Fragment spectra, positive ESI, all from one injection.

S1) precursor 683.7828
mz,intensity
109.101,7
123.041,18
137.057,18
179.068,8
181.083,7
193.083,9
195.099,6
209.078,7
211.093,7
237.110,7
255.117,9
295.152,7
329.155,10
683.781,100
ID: Fragments with one fitting formula: 109.101 C8H13+. It comes off at 9.2 min.

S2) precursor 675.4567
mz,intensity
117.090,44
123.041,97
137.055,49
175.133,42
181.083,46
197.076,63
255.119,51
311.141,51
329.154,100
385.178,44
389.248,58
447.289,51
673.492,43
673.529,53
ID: Not annotated. It comes off at 9.8 min.

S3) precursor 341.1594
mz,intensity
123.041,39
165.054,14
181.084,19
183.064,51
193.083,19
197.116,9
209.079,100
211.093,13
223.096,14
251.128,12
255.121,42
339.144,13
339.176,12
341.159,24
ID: Not annotated. It comes off at 11.7 min.

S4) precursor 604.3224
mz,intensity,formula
146.060,3,
192.065,3,
214.047,100,C10H9NNaO3+
215.050,11,
355.264,2,
356.265,3,
413.265,38,C24H38NaO4+ loss of C10H9NO3
414.268,13,
431.278,2,
604.322,75,C34H47NNaO7+ (precursor)
ID: Tentative composition C34H47NNaO7+. Confidence 0.64. It comes off at 6.2 min.
Candidates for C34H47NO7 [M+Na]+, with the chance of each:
  CC(CCC(=O)O)C1CCC2C3C(O)CC4CC(OC(=O)CC5C(=O)Nc6ccccc65)CCC4(C)C3CC(O)C12C (in silico): 0.23
  none of these: 0.77

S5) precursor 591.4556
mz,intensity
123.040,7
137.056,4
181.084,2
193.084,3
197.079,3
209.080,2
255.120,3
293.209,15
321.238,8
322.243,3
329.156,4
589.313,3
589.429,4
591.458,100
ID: Tentative composition C34H64NaO6+. A better scan would help confirm this. It comes off at 8.3 min.

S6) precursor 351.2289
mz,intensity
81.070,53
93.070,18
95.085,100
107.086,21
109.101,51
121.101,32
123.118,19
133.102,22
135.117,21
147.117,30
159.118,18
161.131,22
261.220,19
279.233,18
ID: Fragments with one fitting formula: 147.117 C11H15+, 135.117 C10H15+, 121.101 C9H13+, 109.101 C8H13+, 107.086 C8H11+, 95.085 C7H11+, 93.070 C7H9+, 81.070 C6H9+. It comes off at 5.7 min.

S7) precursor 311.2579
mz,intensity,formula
81.069,19,C6H9+
95.085,21,C7H11+
105.069,22,
107.086,15,C8H11+
109.101,23,C8H13+
119.086,34,C9H11+ loss of C10H24O3
121.101,18,C9H13+ loss of C10H22O3
123.042,20,
147.116,100,C11H15+ loss of C8H20O3
153.127,22,C10H17O+ loss of C9H18O2
165.127,23,C11H17O+ loss of C8H18O2
181.083,29,
181.160,21,
309.131,16,
ID: A weak lead: FA 18:2;O methyl ester, C19H34O3, [M+H]+. Confidence 0.53. It comes off at 8.0 min.

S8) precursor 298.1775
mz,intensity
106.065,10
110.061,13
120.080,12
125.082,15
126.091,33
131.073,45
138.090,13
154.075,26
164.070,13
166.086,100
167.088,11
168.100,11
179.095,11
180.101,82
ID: Fragments with one fitting formula: 106.065 C7H8N+. It comes off at 5.5 min.

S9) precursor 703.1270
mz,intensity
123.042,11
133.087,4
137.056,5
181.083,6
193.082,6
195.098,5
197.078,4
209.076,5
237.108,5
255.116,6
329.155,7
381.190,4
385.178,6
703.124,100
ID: No confident match or formula. It comes off at 9.3 min.

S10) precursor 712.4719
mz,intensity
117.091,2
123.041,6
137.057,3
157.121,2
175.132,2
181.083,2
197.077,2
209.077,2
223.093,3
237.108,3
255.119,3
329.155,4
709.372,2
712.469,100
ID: Tentative formulas, best first: C35H67N3NaO10+ 0.17. Fragments with one fitting formula: 117.091 C6H13O2+. It comes off at 9.7 min.

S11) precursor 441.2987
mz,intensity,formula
81.070,24,C6H9+
95.086,21,C7H11+
123.116,17,C9H15+
149.096,19,C10H13O+
181.049,100,C9H9O4+
195.065,24,C10H11O4+
199.059,19,
209.079,23,
223.096,31,C12H15O4+
237.112,94,C13H17O4+
249.112,78,C14H17O4+ loss of C14H24
250.116,17,
305.173,38,C18H25O4+ loss of C10H16
441.299,26,C28H41O4+ (precursor)
ID: Likely formula C28H40O4 ([M+H]+, ion C28H41O4+). Confidence 0.74. It comes off at 6.9 min.
Candidates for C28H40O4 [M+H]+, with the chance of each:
  CC(=O)C1=C(O)C2(CC=C(C)C)CC(CC=C(C)C)C(C)(C)C(CC=C(C)C)(C1=O)C2=O: 0.06
  CC(C)=CCCC(C)=CCC1(CC=C(C)C)C(=O)C(CC=C(C)C)=C(O)C(C(=O)O)=C1C: 0.03
  CC(C)=CCC(=O)C1=C(O)C2(C)CC(CC=C(C)C)C(C)(C)C(CC=C(C)C)(C1=O)C2=O: 0.03
  none of these: 0.88

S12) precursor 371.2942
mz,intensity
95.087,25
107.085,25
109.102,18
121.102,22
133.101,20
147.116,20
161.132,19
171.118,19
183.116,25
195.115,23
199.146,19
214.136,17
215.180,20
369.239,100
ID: Composition C25H39O2+; not identified further. A better scan would help confirm this. It comes off at 6.4 min.

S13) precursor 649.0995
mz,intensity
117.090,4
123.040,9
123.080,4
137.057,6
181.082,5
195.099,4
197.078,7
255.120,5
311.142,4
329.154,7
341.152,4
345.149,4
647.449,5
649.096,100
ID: Unknown. It comes off at 9.6 min.

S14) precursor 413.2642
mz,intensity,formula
95.085,14,C7H11+
109.101,14,C8H13+
119.086,14,C9H11+
121.101,19,C9H13+
135.117,27,C10H15+
147.116,29,C11H15+
149.132,20,C11H17+
161.133,23,C12H17+
163.146,18,
201.165,19,C15H21+
271.227,19,C16H31O3+ loss of C8H7NaO
357.277,77,
358.281,22,
413.265,100,C24H38NaO4+ (precursor)
ID: Tentative composition C24H38NaO4+. Class: Steroids and steroid derivatives. Confidence 0.74. It comes off at 5.6 min.
Candidates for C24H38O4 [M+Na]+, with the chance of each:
  CC(CCC(=O)O)C1CCC2C3CC(=O)C4CC(O)CCC4(C)C3CCC12C: 0.10
  7alpha-hydroxy-3-oxo-5beta-cholan-24-oate, CC(CCC(=O)O)C1CCC2C3C(O)CC4CC(=O)CCC4(C)C3CCC12C: 0.08
  Apocholic acid, CC(CCC(=O)O)C1CCC2=C3CCC4CC(O)CCC4(C)C3CC(O)C21C: 0.08
  none of these: 0.74

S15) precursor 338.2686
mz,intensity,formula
81.071,20,
93.069,16,C7H9+
95.085,39,C7H11+
100.112,23,C6H14N+
109.102,18,
123.081,15,C8H11O+
123.116,15,C9H15+
154.122,19,C9H16NO+ loss of C11H20O2
212.163,19,
238.182,19,
278.248,44,C18H32NO+ loss of C2H4O2
296.258,100,C18H34NO2+ loss of C2H2O
297.260,21,
338.268,38,C20H36NO3+ (precursor)
ID: Tentative composition C20H36NO3+. Another ion of the same compound would help confirm this. Confidence 0.88. It comes off at 7.0 min.

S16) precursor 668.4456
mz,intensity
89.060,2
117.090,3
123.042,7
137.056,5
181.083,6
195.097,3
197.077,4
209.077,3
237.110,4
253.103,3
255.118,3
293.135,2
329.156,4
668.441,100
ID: Fragments with one fitting formula: 89.060 C4H9O2+. Often a marker: 89.060 (polyethylene glycol unit); isomers are possible. It comes off at 9.8 min.

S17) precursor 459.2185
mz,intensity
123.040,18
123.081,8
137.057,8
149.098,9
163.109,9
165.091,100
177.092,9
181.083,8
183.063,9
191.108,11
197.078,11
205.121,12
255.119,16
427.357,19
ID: Fragments with one fitting formula: 123.081 C8H11O+. It comes off at 8.2 min.

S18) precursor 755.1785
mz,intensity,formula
123.041,2,C5H8NaO2+
137.057,2,C6H10NaO2+
181.084,1,C8H14NaO3+
197.079,2,
209.077,1,C9H14NaO4+
211.094,1,C9H16NaO4+
255.119,1,
329.159,1,C16H25O7+
341.157,2,C15H26NaO7+
397.186,1,C20H29O8+
706.146,1,
706.479,2,
706.816,1,
755.179,100,C34H36NaO18+ (precursor)
ID: Tentative composition C34H36NaO18+. Confidence 0.54. It comes off at 11.1 min.

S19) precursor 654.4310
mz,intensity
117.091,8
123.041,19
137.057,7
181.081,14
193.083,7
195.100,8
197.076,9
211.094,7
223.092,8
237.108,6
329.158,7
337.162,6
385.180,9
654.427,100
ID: No confident match or formula. It comes off at 9.2 min.

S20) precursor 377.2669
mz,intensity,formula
97.063,8,
121.103,9,
123.044,100,C7H7O2+
123.082,6,
124.050,7,
137.059,6,C8H9O2+
145.099,6,
149.059,39,C9H9O2+
149.096,90,C10H13O+
150.065,8,
150.098,15,
163.075,36,C10H11O2+
165.087,6,
375.215,6,
ID: Likely formula C23H36O4 ([M+H]+, ion C23H37O4+). Confidence 0.89. It comes off at 6.9 min.

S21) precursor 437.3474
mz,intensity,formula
95.086,5,C7H11+
109.102,4,C8H13+
123.116,4,
151.148,3,
155.011,5,
158.092,6,C6H12N3O2+
175.116,5,
189.126,3,
210.184,14,
227.213,3,
268.263,13,C17H34NO+ loss of C7H11N3O2
299.257,100,C18H35O3+ loss of C6H10N4
300.261,9,
437.349,14,C24H45N4O3+ (precursor)
ID: Likely the lipid FA 18:2 amide of arginine (C24H44N4O3, [M+H]+). Confidence 0.85. It comes off at 6.2 min.

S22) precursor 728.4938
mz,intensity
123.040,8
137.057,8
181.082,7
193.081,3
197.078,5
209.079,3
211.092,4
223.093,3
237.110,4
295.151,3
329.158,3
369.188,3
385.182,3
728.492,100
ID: No confident match or formula. It comes off at 9.0 min.

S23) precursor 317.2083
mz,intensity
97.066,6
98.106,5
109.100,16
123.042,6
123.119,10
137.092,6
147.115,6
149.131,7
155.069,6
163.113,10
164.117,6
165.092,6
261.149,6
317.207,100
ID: Composition C18H30NaO3+; not identified further. Another ion of the same compound would help confirm this. It comes off at 6.7 min.

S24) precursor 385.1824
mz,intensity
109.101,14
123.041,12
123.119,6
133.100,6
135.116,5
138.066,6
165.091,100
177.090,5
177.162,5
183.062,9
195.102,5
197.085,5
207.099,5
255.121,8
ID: Tentative formulas, best first: C15H25N6O6+ 0.10. Fragments with one fitting formula: 138.066 C6H8N3O+, 135.116 C10H15+, 109.101 C8H13+. It comes off at 7.0 min.

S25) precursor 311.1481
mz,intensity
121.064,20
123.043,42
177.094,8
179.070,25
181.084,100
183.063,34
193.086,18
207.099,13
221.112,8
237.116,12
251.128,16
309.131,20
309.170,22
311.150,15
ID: Tentative composition C16H23O6+. This spectrum alone may not be enough to confirm it. It comes off at 11.6 min.

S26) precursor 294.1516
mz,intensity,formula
91.054,7,C7H7+
93.071,11,C7H9+
95.087,10,
105.070,8,C8H9+ loss of C8H15NO2S
106.064,100,C7H8N+ loss of C9H16O2S
107.086,8,C8H11+ loss of C8H13NO2S
109.100,8,
119.084,11,
133.100,7,
157.098,8,
161.131,7,
195.114,9,
237.112,9,
260.163,16,
ID: Tentative composition C16H24NO2S+. A better scan would help confirm this. Confidence 0.79. It comes off at 6.0 min.

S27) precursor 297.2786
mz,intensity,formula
69.071,31,C5H9+
79.055,48,C6H7+
81.070,65,C6H9+
83.086,53,C6H11+
93.070,56,C7H9+
95.085,79,C7H11+
97.102,41,
107.084,86,
109.102,39,
111.081,33,C7H11O+ loss of C12H26O
121.101,91,C9H13+ loss of C10H24O2
135.117,100,C10H15+ loss of C9H22O2
149.132,50,C11H17+ loss of C8H20O2
247.242,35,C18H31+ loss of CH6O2
ID: Likely formula C19H36O2 ([M+H]+, ion C19H37O2+). Class: Fatty Acyls. Confidence 0.81. It comes off at 8.1 min.

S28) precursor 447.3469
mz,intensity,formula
81.071,12,
149.097,23,C10H13O+
163.111,17,C11H15O+
165.091,100,C10H13O2+
177.090,23,
195.065,13,C10H11O4+
203.106,21,C13H15O2+
205.121,22,
209.079,20,
223.096,19,C12H15O4+
237.112,23,C13H17O4+
389.298,13,
445.330,14,
447.347,93,C28H47O4+ (precursor)
ID: Tentative composition C28H47O4+. A better scan would help confirm this. Confidence 0.73. It comes off at 8.2 min.

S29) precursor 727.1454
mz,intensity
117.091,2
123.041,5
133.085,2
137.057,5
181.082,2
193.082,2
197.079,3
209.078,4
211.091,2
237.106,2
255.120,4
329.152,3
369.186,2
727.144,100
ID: Fragments with one fitting formula: 117.091 C6H13O2+. It comes off at 9.7 min.

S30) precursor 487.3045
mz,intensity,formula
95.086,10,C7H11+
107.085,7,C8H11+
109.100,7,C8H13+
123.042,13,
133.101,9,C10H13+
137.059,10,C8H9O2+
169.087,11,
181.083,14,
195.101,9,C11H15O3+
197.080,100,C10H13O4+
198.085,9,
223.093,7,
231.101,8,C14H15O3+
237.112,8,C13H17O4+
ID: Tentative composition C29H43O6+. Confidence 0.75. It comes off at 7.9 min.

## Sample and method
Species: Mus musculus
Instrument: maXis
Preparation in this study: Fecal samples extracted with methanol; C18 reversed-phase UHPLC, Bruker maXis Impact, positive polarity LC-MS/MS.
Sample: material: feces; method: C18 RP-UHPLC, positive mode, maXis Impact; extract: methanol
Study: SEED Mouse Fecal
Accession: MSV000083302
